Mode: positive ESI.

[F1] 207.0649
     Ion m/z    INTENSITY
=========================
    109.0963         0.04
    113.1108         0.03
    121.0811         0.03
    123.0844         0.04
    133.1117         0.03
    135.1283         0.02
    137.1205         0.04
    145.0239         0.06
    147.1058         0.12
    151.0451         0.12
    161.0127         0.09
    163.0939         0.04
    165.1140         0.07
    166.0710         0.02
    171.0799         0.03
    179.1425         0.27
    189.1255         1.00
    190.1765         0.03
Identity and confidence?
Composition C11H11O4+; not identified further. A better scan would help confirm this. Some main peaks are unassigned, so the spectrum may be mixed. Elutes at 134 s.

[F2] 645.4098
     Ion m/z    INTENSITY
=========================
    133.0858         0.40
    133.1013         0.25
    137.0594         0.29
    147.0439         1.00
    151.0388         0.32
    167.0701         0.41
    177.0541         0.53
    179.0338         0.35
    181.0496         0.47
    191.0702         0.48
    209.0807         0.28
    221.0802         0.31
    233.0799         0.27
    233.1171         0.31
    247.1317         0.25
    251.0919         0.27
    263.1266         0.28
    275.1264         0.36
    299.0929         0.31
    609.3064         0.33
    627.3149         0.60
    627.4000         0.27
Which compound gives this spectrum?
Mass differences fit H2O to 627.4000. By mass alone: 133.1013 C10H13+, 133.0858 C6H13O3+. Formula: undetermined. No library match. Elutes at 138 s.

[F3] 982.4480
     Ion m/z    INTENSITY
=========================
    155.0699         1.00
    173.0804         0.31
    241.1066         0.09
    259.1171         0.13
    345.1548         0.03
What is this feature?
Ion C44H72NO23+, likely [M+NH4]+ of C44H68O23; structure open. Estimated probability 0.87. Elutes at 141 s.
Possible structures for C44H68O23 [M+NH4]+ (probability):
  CC(O)CC(=O)OC(C)CC(=O)OC(C)CC(=O)OC(C)CC(=O)OC(C)CC(=O)OC(C)CC(=O)OC(C)CC(=O)OC(C)CC(=O)OC(C)CC(=O)OC(C)CC(=O)OC(C)CC(=O)O (in silico), p=0.20
  not listed, p=0.80

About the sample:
Source given for the study: soil microbial community
MS platform: LTQ Orbitrap Velos Pro
Sample metadata: treatment: rewetting with water to 19% gravimetric water; time: 10 min after wet-up; material: arid grassland soil; method: LC-MS/MS positive mode, reversed-phase lipidomics
Title: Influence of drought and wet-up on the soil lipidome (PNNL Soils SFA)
